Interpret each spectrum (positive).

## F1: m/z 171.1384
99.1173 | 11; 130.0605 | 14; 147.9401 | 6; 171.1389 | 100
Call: Tentative composition C10H19O2+. Possibly formed in the source. RT 7.3 min.

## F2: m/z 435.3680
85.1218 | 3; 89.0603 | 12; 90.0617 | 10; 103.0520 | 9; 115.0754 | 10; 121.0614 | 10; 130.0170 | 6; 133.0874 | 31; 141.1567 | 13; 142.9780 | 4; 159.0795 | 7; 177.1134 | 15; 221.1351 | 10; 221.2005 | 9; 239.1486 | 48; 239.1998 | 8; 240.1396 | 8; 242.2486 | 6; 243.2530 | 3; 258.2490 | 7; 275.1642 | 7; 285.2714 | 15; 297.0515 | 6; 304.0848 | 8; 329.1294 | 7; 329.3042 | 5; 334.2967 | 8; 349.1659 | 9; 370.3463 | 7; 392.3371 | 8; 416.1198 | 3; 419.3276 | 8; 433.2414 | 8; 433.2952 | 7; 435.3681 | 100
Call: Tentative composition C24H51O6+. RT 7.2 min.

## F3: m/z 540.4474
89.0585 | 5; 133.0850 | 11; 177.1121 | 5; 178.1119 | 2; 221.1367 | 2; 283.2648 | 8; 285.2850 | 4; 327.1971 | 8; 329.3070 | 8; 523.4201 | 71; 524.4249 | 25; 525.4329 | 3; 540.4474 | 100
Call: [M+NH4]+ of C28H58O8; a weak lead is CCCCCCCCCCCCCCOCCOCCOCCOCCOCCOCCOCCO or something close to it. (p = 0.62). RT 7.2 min.
Ranked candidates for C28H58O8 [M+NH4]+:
0.62 CCCCCCCCCCCCCCOCCOCCOCCOCCOCCOCCOCCO
0.38 not listed
Assigned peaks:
283.2648 C18H35O2+
523.4201 C28H59O8+ loss of NH3
540.4474 precursor

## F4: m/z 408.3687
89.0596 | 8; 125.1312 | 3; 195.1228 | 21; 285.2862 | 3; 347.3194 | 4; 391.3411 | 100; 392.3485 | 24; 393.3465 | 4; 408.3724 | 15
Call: [M+NH4]+ of C22H46O5; a weak lead is 2-[2-[2-(2-tetradecoxyethoxy)ethoxy]ethoxy]ethanol, CCCCCCCCCCCCCCOCCOCCOCCOCCO or something close to it. Likely class: Organooxygen compounds. (p = 0.59). RT 7.3 min.
Ranked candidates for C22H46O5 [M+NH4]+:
0.59 2-[2-[2-(2-tetradecoxyethoxy)ethoxy]ethoxy]ethanol, CCCCCCCCCCCCCCOCCOCCOCCOCCO
0.41 not listed
Assigned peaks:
195.1228 C8H19O5+
391.3411 C22H47O5+ loss of NH3
408.3724 precursor

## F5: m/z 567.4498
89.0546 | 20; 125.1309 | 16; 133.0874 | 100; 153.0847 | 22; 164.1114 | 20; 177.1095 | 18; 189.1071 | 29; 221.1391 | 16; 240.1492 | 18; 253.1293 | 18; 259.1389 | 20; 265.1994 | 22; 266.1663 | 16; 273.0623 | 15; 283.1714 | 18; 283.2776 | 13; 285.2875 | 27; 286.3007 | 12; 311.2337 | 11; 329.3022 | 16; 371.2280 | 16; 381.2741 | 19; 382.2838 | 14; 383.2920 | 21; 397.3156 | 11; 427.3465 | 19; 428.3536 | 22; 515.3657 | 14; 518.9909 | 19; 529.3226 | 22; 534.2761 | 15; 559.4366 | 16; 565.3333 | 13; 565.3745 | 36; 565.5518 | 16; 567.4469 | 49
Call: Tentative composition C30H63O9+. This scan alone may not settle the call. Some main peaks are unassigned, so the spectrum may be mixed. RT 7.2 min.

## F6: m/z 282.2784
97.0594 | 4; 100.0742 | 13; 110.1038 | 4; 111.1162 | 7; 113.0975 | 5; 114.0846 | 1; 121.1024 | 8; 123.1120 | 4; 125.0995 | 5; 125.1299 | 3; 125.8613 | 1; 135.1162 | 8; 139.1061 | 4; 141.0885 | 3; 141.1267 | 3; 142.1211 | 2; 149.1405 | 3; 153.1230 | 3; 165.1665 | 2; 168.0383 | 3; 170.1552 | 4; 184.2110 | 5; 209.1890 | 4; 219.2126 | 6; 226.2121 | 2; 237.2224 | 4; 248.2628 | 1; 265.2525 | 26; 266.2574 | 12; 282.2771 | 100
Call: Ion formula C18H36NO+; adduct and structure open. This scan alone may not settle the call. RT 7.2 min.

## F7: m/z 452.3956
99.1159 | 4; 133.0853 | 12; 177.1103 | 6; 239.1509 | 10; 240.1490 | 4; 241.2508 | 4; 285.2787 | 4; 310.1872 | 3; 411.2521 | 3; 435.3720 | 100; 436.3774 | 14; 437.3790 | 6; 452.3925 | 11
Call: Tentative composition C24H54NO6+. This ion alone may not settle the call. RT 7.2 min.

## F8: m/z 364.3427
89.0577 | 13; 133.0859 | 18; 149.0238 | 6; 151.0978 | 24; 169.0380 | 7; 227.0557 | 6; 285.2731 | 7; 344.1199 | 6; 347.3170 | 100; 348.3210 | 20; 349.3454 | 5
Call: [M+NH4]+ of C20H42O4; a weak lead is 2-[2-(2-tetradecoxyethoxy)ethoxy]ethanol, CCCCCCCCCCCCCCOCCOCCOCCO or something close to it. Likely class: Organooxygen compounds. (p = 0.65). RT 7.3 min.
Ranked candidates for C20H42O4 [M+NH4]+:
0.65 2-[2-(2-tetradecoxyethoxy)ethoxy]ethanol, CCCCCCCCCCCCCCOCCOCCOCCO
0.35 not listed
Assigned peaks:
347.3170 C20H43O4+ loss of NH3

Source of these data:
Species: Homo sapiens
MS platform: maXis
Preparation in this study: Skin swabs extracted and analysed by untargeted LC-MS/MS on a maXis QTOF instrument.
Clinical group: psoriasis
Material: skin swab
Title: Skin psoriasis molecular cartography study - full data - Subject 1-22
Tags: Skin, Psoriasis
